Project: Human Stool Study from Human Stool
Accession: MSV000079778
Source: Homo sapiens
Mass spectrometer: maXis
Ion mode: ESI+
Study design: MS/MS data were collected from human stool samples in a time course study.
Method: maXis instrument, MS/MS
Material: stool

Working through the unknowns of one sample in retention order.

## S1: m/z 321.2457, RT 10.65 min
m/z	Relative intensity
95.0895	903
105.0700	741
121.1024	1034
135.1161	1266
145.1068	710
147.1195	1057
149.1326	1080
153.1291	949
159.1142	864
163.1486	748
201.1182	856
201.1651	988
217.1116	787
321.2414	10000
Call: The ion is C20H33O3+. This scan alone may not settle the call.

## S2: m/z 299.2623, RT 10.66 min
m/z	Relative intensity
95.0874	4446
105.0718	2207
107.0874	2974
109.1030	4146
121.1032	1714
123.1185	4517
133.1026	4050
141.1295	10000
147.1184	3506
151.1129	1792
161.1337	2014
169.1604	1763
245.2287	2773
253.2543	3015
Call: Small ions: 141.1295 C9H17O+, 123.1185 C9H15+, 109.1030 C8H13+, 95.0874 C7H11+.

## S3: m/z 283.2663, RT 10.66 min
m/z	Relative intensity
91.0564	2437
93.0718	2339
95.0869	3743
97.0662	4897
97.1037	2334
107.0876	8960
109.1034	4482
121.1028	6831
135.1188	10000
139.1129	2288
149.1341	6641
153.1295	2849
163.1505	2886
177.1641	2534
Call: Tentative formulas, best first: C18H35O2+ 0.66. If right, neutral C18H34O2, [M+H]+. Under C18H35O2+: fragments: 153.1295 C10H17O+, 149.1341 C11H17+, 139.1129 C9H15O+, 135.1188 C10H15+, 121.1028 C9H13+, 109.1034 C8H13+, 107.0876 C8H11+, 97.0662 C6H9O+, 95.0869 C7H11+, 93.0718 C7H9+, 91.0564 C7H7+.

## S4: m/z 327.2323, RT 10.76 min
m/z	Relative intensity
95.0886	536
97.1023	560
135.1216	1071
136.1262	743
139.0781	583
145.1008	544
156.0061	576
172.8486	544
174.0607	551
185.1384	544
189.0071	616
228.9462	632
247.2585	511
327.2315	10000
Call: Ion formula probably C20H32NaO2+. This ion alone may not settle the call.

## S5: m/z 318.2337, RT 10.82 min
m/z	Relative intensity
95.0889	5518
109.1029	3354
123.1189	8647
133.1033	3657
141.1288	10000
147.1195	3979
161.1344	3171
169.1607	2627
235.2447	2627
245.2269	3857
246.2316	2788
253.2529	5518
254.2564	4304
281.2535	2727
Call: Small ions: 123.1189 C9H15+, 109.1029 C8H13+.

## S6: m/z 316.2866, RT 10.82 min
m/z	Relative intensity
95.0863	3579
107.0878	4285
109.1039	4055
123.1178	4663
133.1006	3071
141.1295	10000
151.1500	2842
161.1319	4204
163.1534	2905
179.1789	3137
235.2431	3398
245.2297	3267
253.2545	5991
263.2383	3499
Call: Tentative formulas, best first: C18H38NO3+ 0.56. Under C18H38NO3+: main product ions: 263.2383 C18H31O+, 253.2545 C17H33O+, 245.2297 C18H29+, 235.2431 C17H31+, 161.1319 C12H17+, 151.1500 C11H19+, 141.1295 C9H17O+, 133.1006 C10H13+, 123.1178 C9H15+, 107.0878 C8H11+, 95.0863 C7H11+.

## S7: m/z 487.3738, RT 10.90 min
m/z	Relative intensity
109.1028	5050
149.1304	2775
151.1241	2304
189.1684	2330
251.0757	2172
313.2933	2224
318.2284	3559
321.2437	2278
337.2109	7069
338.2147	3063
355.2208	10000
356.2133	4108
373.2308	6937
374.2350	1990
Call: Small ions: 151.1241 C9H15N2+, 109.1028 C8H13+.

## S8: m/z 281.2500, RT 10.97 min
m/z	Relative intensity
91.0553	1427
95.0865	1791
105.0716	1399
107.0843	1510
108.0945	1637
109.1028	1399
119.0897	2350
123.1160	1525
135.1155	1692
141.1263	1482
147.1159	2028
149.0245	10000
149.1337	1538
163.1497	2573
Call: Ion formula probably C18H33O2+.
